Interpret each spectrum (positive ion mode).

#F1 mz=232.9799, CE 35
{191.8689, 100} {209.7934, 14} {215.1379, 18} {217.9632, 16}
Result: Likely inorganic or metal-containing ion. It comes off at 6.6 min.

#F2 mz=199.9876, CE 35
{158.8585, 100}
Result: Likely inorganic or metal-containing ion. It comes off at 9.0 min.

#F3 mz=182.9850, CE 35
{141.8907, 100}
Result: Likely inorganic or metal-containing ion. It comes off at 7.2 min.

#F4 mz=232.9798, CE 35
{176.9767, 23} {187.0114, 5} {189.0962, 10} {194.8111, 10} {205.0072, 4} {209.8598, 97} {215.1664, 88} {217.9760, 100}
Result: Likely inorganic or metal-containing ion. This scan alone may not settle the call. It comes off at 8.2 min.

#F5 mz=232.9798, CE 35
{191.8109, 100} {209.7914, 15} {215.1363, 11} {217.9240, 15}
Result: Likely inorganic or metal-containing ion. It comes off at 7.8 min.

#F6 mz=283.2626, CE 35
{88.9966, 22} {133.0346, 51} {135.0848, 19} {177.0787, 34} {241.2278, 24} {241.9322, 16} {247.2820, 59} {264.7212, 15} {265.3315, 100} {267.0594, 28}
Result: Ion formula probably C18H35O2+. Much of the strong signal is not assigned to this ion. It comes off at 8.5 min.

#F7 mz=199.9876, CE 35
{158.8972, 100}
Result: Likely inorganic or metal-containing ion. It comes off at 6.6 min.

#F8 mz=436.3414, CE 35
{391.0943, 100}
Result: Ion formula probably C26H46NO4+. Much of the strong signal is not assigned to this ion. It comes off at 8.2 min.

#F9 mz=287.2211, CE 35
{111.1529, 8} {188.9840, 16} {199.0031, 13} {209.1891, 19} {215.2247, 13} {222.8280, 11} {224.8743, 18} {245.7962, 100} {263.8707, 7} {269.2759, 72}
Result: Ion formula probably C16H31O4+. This scan alone may not settle the call. Much of the strong signal is not assigned to this ion. It comes off at 7.4 min.

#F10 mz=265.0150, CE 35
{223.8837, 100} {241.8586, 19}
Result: Likely inorganic or metal-containing ion. This scan alone may not settle the call. It comes off at 9.3 min.

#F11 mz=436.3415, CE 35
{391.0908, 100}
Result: Ion formula probably C26H46NO4+. Much of the strong signal is not assigned to this ion. It comes off at 7.2 min.

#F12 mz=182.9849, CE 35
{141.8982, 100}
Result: Likely inorganic or metal-containing ion. This scan alone may not settle the call. It comes off at 9.1 min.

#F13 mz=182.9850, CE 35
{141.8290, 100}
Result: Likely inorganic or metal-containing ion. This scan alone may not settle the call. It comes off at 8.2 min.

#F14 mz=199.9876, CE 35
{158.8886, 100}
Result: Likely inorganic or metal-containing ion. It comes off at 8.1 min.

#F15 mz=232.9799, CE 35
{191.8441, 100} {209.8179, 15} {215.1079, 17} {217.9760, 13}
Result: Likely inorganic or metal-containing ion. It comes off at 9.2 min.

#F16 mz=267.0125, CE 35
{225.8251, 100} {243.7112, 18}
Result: Likely inorganic or metal-containing ion. This scan alone may not settle the call. It comes off at 9.3 min.

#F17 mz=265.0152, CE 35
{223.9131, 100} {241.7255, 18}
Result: Likely inorganic or metal-containing ion. This scan alone may not settle the call. It comes off at 9.2 min.

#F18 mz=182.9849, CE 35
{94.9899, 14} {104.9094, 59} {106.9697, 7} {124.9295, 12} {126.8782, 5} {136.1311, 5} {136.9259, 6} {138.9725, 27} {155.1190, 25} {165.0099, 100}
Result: Likely inorganic or metal-containing ion. This scan alone may not settle the call. The spectrum may be mixed. It comes off at 8.8 min.

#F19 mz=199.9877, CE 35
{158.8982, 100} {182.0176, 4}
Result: Likely inorganic or metal-containing ion. This scan alone may not settle the call. It comes off at 7.1 min.

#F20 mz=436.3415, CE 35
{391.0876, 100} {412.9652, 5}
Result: Ion formula probably C26H46NO4+. Much of the strong signal is not assigned to this ion. It comes off at 5.3 min.

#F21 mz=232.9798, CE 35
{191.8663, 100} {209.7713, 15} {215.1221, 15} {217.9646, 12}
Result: Likely inorganic or metal-containing ion. This scan alone may not settle the call. It comes off at 7.3 min.

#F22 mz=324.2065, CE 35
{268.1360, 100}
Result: Ion formula probably C20H26N3O+. This scan alone may not settle the call. Much of the strong signal is not assigned to this ion. It comes off at 6.2 min.

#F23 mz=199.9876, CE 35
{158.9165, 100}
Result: Likely inorganic or metal-containing ion. It comes off at 8.5 min.

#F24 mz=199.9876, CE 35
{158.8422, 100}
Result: Likely inorganic or metal-containing ion. It comes off at 7.6 min.

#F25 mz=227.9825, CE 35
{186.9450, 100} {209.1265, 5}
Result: Likely inorganic or metal-containing ion. It comes off at 7.8 min.

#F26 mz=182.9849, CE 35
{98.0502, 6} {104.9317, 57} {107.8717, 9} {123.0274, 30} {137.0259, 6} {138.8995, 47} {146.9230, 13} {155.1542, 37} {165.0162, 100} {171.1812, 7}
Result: Likely inorganic or metal-containing ion. This scan alone may not settle the call. It comes off at 6.2 min.

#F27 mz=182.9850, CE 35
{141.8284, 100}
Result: Likely inorganic or metal-containing ion. This scan alone may not settle the call. It comes off at 6.2 min.

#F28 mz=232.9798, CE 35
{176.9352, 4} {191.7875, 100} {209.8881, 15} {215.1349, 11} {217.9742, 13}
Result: Likely inorganic or metal-containing ion. This scan alone may not settle the call. It comes off at 8.8 min.

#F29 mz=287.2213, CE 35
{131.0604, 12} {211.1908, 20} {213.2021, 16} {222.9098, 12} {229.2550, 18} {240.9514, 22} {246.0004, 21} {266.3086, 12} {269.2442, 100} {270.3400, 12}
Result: Ion formula probably C16H31O4+. This scan alone may not settle the call. Much of the strong signal is not assigned to this ion. It comes off at 7.8 min.

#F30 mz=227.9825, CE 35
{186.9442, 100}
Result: Likely inorganic or metal-containing ion. This scan alone may not settle the call. It comes off at 5.3 min.

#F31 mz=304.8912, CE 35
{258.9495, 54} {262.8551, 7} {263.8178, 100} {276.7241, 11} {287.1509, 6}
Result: Likely inorganic or metal-containing ion. It comes off at 5.6 min.

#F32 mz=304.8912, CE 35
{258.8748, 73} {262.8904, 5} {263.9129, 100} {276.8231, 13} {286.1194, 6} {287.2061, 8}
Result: Likely inorganic or metal-containing ion. It comes off at 6.2 min.

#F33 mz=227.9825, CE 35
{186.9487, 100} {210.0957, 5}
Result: Likely inorganic or metal-containing ion. This scan alone may not settle the call. It comes off at 8.7 min.

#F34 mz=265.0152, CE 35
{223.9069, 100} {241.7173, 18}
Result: Likely inorganic or metal-containing ion. This scan alone may not settle the call. It comes off at 9.3 min.

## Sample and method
Listed for the study as a whole: Petroselinum crispum, blank sample
MS platform: LTQ-FT (Thermo Fisher Scientific)
Sample: tissue: shoot; organism: Petroselinum crispum; treatment: cultivation shelf grown
Data set: LC-MS analysis of parsley
Accession: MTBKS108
